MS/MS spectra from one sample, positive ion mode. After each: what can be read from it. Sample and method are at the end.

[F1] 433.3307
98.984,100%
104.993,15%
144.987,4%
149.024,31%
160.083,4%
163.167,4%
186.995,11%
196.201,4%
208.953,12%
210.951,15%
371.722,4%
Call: Best ion formula, uncertain: C27H45O4+. This scan alone may not settle the call. Much of the strong signal is not assigned to this ion. Retention 89.1 min.

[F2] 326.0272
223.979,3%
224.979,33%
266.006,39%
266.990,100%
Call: Losses from the precursor: C2H4O2 to 266.006. Tentative formulas, best first: C14H7F3NO5+ (score 0.35, explains 90%). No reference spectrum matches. Retention 89.2 min.

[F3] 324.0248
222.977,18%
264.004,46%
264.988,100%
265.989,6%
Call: Losses from the precursor: C2H4O2 to 264.004. Tentative formulas, best first: C11H12NNaO7P+ (score 0.50, explains 82%). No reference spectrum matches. Retention 88.7 min.

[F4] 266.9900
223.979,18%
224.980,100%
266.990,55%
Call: Reads as inorganic or metal-containing ion. (p = 0.80). Retention 89.2 min.

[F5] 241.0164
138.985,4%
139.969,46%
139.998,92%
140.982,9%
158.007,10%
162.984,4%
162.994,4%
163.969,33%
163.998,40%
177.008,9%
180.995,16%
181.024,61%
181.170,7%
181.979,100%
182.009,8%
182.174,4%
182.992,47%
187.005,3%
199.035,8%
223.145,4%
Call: Reads as calcium adduct ion (CaC4H13N2O5S+). (p = 0.69). Retention 88.8 min.

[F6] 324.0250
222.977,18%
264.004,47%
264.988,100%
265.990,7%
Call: Losses from the precursor: C2H4O2 to 264.004. Tentative formulas, best first: C8H16KNO8P+ (score 0.58, explains 76%). Top candidate: [M+K]+ of C8H16NO8P. If C8H16KNO8P+: assigned ions: 264.988 C6H11KO7P+, 264.004 C6H12KNO6P+, 222.977 C4H9KO6P+. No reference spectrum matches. Retention 89.7 min.

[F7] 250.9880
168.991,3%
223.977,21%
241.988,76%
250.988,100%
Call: Reads as inorganic or metal-containing ion. (p = 0.80). Retention 89.5 min.

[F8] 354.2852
103.075,100% [C5H11O2+]
119.070,3%
163.133,7% [C8H19O3+ (C9H21NO3 lost)]
285.011,7%
Call: Best ion formula, uncertain: C17H40NO6+. (p = 0.68). Retention 89.5 min.
Structure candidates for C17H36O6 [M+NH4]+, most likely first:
  CCCCOCCOCCOCOCCOCCOCCCC: 47%
  something else: 53%

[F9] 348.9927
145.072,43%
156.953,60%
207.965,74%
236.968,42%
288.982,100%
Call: Reads as inorganic or metal-containing ion. (p = 0.65). Retention 89.6 min.

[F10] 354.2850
103.075,100% [C5H11O2+]
119.071,5% [C5H11O3+]
163.134,8% [C8H19O3+ (C9H21NO3 lost)]
285.010,4%
Call: Best ion formula, uncertain: C17H40NO6+. Likely class: Organooxygen compounds. (p = 0.68). Retention 88.5 min.
Structure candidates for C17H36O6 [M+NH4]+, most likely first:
  CCCCOCCOCCOCOCCOCCOCCCC: 47%
  something else: 53%

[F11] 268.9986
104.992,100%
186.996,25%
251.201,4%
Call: Reads as salt cluster ion (C6H9O6Na4+). (p = 0.97). Retention 89.5 min.

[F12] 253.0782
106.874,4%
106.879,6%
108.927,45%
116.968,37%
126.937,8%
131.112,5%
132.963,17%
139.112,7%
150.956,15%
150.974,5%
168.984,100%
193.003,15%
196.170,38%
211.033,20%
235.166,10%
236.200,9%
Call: Losses from the precursor: C3H6 to 211.033. No formula scored well. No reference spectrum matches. Retention 90.0 min.

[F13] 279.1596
149.024,100% [C8H5O3+ (C8H18O lost)]
182.918,17%
261.218,22%
263.757,17%
268.901,21%
Call: C16H23O4+; most likely C16H22O4 as [M+H]+. No structure assigned. Likely class: Benzene and substituted derivatives. (p = 0.77). Retention 88.4 min.
Structure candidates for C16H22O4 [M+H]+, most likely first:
  Octyl hydrogen phthalate, CCCCCCCCOC(=O)c1ccccc1C(=O)O: 26%
  Diisobutyl phthalate, CC(C)COC(=O)c1ccccc1C(=O)OCC(C)C: 5%
  Dibutyl phthalate, CCCCOC(=O)c1ccccc1C(=O)OCCCC: 4%
  something else: 65%

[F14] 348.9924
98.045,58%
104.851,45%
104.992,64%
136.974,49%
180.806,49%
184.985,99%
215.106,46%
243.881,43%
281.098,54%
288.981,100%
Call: Reads as inorganic or metal-containing ion. (p = 0.65). Retention 88.6 min.

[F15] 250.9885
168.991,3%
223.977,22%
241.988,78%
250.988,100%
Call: Reads as inorganic or metal-containing ion. (p = 0.80). Retention 88.4 min.

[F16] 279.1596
95.086,21% [C7H11+ (C9H12O4 lost)]
123.116,22% [C9H15+ (C7H8O4 lost)]
126.930,18%
149.024,100% [C8H5O3+ (C8H18O lost)]
161.179,15%
204.763,15%
247.076,15%
261.141,21%
Call: C16H23O4+; most likely C16H22O4 as [M+H]+. No structure assigned. This scan alone may not settle the call. (p = 0.93). Retention 89.4 min.
Structure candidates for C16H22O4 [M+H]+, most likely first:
  Dibutyl phthalate, CCCCOC(=O)c1ccccc1C(=O)OCCCC: 30%
  Octyl hydrogen phthalate, CCCCCCCCOC(=O)c1ccccc1C(=O)O: 5%
  Diisobutyl phthalate, CC(C)COC(=O)c1ccccc1C(=O)OCC(C)C: 5%
  MEHP, CCCCC(CC)COC(=O)c1ccccc1C(=O)O: 5%
  something else: 55%

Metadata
Organism or sample type: Homo sapiens
Mass spectrometer: LTQ Orbitrap Velos
Preparation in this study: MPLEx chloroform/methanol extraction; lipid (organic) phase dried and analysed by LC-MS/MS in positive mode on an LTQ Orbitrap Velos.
Material: Calu-3 2B4 cells
Time: 0 hours
Method: lipidomics, positive mode
Treatment: icMERS-CoV infection
Title: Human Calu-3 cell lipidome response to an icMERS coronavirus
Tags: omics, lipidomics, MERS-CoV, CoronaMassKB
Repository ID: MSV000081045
